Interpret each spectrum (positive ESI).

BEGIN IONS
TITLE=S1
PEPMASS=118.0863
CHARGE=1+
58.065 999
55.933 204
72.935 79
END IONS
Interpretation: Ion formula C5H12NO2+; adduct and structure open. Confidence 0.98. Observed at 0.2 min.
Peaks: 58.065 C3H8N+ loss of C2H4O2

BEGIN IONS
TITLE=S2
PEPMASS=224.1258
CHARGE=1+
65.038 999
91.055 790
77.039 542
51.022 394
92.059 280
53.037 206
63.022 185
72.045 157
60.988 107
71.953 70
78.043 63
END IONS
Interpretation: Ion formula C12H18NO3+; adduct and structure open. This scan alone may not settle the call. Confidence 0.91. Observed at 0.2 min.
Peaks: 51.022 C4H3+ | 53.037 C4H5+ | 63.022 C5H3+ | 65.038 C5H5+ | 72.045 C3H6NO+ | 77.039 C6H5+ | 91.055 C7H7+

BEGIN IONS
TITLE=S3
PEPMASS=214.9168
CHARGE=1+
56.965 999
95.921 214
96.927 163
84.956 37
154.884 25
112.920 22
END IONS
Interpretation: Likely inorganic or metal-containing ion. Confidence 0.80. Observed at 0.3 min.

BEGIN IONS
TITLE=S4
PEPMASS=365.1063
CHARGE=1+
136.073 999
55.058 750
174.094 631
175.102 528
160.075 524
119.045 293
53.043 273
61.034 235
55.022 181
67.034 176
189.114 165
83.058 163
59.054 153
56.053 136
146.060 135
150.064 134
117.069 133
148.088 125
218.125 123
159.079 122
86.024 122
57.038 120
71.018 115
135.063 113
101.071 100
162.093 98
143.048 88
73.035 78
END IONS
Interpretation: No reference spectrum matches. Formula: undetermined. Low-mass fragments fit 101.071 C4H9N2O+, 86.024 C3H4NO2+. Observed at 0.3 min.

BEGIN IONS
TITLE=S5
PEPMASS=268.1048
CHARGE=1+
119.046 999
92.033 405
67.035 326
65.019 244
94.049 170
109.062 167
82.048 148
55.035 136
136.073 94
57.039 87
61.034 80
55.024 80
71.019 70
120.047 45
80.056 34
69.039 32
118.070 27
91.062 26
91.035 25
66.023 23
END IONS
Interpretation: Ion C10H14N5O4+, likely [M+H]+ of C10H13N5O4; structure open. This scan alone may not settle the call. Confidence 0.78. Observed at 0.3 min.
Peaks: 92.033 C2H6NO3+ | 94.049 C2H8NO3+ | 109.062 C2H9N2O3+ | 119.046 C3H7N2O3+
Structure candidates for C10H13N5O4 [M+H]+, most likely first: Adenosine, Nc1ncnc2c1ncn2C1OC(CO)C(O)C1O, p=0.11 | 2-(hydroxymethyl)-5-(2-imino-1H-purin-9-yl)oxolane-3,4-diol, N=c1nc2c(c[nH]1)ncn2C1OC(CO)C(O)C1O, p=0.09 | Nc1ncnc2c1cnn2C1OC(CO)C(O)C1O, p=0.03 | none of these, p=0.77

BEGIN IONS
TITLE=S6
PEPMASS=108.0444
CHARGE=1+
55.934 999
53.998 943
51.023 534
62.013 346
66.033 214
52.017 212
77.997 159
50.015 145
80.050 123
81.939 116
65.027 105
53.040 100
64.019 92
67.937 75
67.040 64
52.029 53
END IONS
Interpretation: Ion C6H6NO+, likely [M+H]+ of C6H5NO; structure open. Confidence 0.87. Observed at 0.4 min.
Peaks: 51.023 C4H3+ loss of C2H3NO | 52.017 C3H2N+ loss of C3H4O | 53.040 C4H5+ loss of C2HNO | 53.998 C2NO+ loss of C4H6 | 66.033 C4H4N+ loss of C2H2O | 77.997 C4NO+ loss of C2H6 | 80.050 C5H6N+ loss of CO

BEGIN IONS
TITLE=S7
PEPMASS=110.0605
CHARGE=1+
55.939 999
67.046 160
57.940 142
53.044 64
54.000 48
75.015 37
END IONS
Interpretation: Ion formula C6H8NO+; adduct and structure open. This scan alone may not settle the call. Some main peaks are unassigned, so the spectrum may be mixed. Observed at 0.5 min.

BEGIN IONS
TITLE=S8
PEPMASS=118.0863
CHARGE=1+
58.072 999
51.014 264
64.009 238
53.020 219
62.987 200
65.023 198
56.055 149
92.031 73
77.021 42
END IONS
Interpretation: Ion formula probably C5H12NO2+. This scan alone may not settle the call. Some main peaks are unassigned, so the spectrum may be mixed. Observed at 0.5 min.

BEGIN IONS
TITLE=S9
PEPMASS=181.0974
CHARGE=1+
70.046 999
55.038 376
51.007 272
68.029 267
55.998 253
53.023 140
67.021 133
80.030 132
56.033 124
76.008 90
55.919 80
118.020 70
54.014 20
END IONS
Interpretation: Ion formula probably C9H13N2O2+. This scan alone may not settle the call. Some main peaks are unassigned, so the spectrum may be mixed. Observed at 0.5 min.

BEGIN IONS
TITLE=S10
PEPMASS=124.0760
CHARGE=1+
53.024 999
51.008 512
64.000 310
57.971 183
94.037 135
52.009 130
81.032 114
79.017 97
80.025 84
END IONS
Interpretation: Ion formula probably C7H10NO+. Some main peaks are unassigned, so the spectrum may be mixed. Observed at 0.6 min.

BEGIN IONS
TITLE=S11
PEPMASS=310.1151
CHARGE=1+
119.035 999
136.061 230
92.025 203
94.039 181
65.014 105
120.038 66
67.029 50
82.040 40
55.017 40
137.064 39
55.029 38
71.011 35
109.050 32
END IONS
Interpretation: Ion C12H16N5O5+, likely [M+H]+ of C12H15N5O5; structure open. Confidence 0.85. Observed at 0.6 min.
Peaks: 55.017 C3H3O+ | 65.014 C3HN2+ | 67.029 C3H3N2+ | 82.040 C3H4N3+ | 92.025 C4H2N3+ | 94.039 C4H4N3+ | 119.035 C5H3N4+
Structure candidates for C12H15N5O5 [M+H]+, most likely first: CC(=O)OCC1OC(n2cnc3c(N)ncnc32)C(O)C1O, p=0.26 | none of these, p=0.74

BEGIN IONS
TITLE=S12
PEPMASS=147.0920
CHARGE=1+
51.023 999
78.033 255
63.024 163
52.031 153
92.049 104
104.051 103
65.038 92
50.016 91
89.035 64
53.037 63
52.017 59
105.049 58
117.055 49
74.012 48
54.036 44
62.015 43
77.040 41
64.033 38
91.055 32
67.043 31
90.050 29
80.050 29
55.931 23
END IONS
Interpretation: [M+H]+ of C9H10N2; best candidate, uncertain: Dimethylbenzimidazole, Cc1cc2nc[nH]c2cc1C. Confidence 0.51. Observed at 0.7 min.
Peaks: 51.023 C4H3+ loss of C5H8N2 | 52.017 C3H2N+ loss of C6H9N | 53.037 C4H5+ loss of C5H6N2 | 63.024 C5H3+ loss of C4H8N2 | 65.038 C5H5+ loss of C4H6N2 | 77.040 C6H5+ loss of C3H6N2 | 78.033 C5H4N+ loss of C4H7N | 92.049 C6H6N+ loss of C3H5N
Structure candidates for C9H10N2 [M+H]+, most likely first: Dimethylbenzimidazole, Cc1cc2nc[nH]c2cc1C, p=0.51 | 1,3-Dimethylpyrrolo[1,2-a]pyrazine, Cc1cn2cccc2c(C)n1, p=0.06 | 3,4-Dimethylpyrrolo[1,2-a]pyrazine, Cc1ncc2cccn2c1C, p=0.05 | none of these, p=0.38

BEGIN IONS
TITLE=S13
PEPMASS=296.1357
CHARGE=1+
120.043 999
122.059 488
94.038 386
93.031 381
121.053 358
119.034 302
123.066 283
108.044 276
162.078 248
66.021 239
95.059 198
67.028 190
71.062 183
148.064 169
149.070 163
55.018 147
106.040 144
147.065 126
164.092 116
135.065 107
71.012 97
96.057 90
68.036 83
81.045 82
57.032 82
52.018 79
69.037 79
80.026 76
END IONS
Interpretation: Likely N6,N6-Dimethyladenosine, CN(C)c1ncnc2c1ncn2C1OC(CO)C(O)C1O (C12H17N5O4, [M+H]+). Confidence 0.75. Observed at 0.7 min.
Peaks: 52.018 C3H2N+ | 55.018 C3H3O+ | 57.032 C3H5O+ | 67.028 C3H3N2+ | 71.012 C3H3O2+ | 81.045 C4H5N2+ | 95.059 C5H7N2+ | 106.040 C5H4N3+ | 108.044 C6H6NO+ | 122.059 C7H8NO+ | 149.070 C8H9N2O+
Structure candidates for C12H17N5O4 [M+H]+, most likely first: N6,N6-Dimethyladenosine, CN(C)c1ncnc2c1ncn2C1OC(CO)C(O)C1O, p=0.75 | none of these, p=0.25

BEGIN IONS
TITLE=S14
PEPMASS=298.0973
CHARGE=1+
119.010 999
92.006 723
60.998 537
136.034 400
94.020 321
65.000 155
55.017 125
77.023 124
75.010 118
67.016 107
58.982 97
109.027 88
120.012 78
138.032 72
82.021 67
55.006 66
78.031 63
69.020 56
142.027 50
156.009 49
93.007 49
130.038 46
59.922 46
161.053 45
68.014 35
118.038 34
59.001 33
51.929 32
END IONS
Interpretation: Ion C11H16N5O3S+, likely [M+H]+ of C11H15N5O3S; structure open. This scan alone may not settle the call. Confidence 0.90. Observed at 0.8 min.
Peaks: 55.017 C3H3O+ | 77.023 C2H5O3+ | 130.038 C7H4N3+
Structure candidates for C11H15N5O3S [M+H]+, most likely first: 5'-methylthioadenosine, CSCC1OC(n2cnc3c(N)ncnc32)C(O)C1O, p=0.43 | none of these, p=0.57

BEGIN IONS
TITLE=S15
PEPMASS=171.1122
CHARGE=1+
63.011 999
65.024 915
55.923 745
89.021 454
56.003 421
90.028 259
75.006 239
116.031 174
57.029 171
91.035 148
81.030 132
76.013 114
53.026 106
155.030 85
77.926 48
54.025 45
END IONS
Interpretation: Ion formula probably C8H15N2O2+. This scan alone may not settle the call. Some main peaks are unassigned, so the spectrum may be mixed. Observed at 0.8 min.

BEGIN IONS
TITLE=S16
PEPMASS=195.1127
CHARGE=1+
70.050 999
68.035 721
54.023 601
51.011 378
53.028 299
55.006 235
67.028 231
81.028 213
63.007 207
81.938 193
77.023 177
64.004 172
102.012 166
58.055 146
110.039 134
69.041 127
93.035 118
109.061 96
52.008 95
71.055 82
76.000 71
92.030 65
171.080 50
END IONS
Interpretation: Ion formula probably C10H15N2O2+. This scan alone may not settle the call. Some main peaks are unassigned, so the spectrum may be mixed. Observed at 0.9 min.

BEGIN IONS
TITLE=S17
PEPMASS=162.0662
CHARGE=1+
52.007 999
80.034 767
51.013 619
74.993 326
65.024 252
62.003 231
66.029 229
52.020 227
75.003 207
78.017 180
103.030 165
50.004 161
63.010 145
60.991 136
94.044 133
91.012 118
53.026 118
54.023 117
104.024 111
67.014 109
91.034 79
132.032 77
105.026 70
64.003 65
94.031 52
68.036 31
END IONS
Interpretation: Ion formula C8H8N3O+; adduct and structure open. This scan alone may not settle the call. Some main peaks are unassigned, so the spectrum may be mixed. Observed at 0.9 min.

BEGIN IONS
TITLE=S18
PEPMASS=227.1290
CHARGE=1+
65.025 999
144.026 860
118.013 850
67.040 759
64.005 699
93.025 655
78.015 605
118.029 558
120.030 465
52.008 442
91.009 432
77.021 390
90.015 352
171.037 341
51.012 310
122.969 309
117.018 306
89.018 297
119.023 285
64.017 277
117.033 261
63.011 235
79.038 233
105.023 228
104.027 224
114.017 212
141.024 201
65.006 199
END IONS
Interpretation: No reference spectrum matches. Formula: undetermined. Low-mass fragments fit 79.038 C2H7O3+. Observed at 0.9 min.

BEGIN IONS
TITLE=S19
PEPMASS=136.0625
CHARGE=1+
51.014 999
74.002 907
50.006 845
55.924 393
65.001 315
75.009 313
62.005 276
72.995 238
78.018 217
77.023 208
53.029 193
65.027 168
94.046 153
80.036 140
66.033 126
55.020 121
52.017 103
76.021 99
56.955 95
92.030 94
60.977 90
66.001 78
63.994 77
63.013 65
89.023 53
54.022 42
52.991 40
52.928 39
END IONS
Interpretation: Ion formula C5H6N5+; adduct and structure open. This scan alone may not settle the call. Some main peaks are unassigned, so the spectrum may be mixed. Observed at 0.9 min.

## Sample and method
Organism or sample type: Antarctic bacteria
MS platform: Agilent QTOF
Preparation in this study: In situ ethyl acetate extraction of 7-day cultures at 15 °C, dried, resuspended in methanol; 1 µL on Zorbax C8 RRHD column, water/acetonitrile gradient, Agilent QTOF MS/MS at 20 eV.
Run details: treatment: sodium nitroprusside (SNP); medium: YES
Project: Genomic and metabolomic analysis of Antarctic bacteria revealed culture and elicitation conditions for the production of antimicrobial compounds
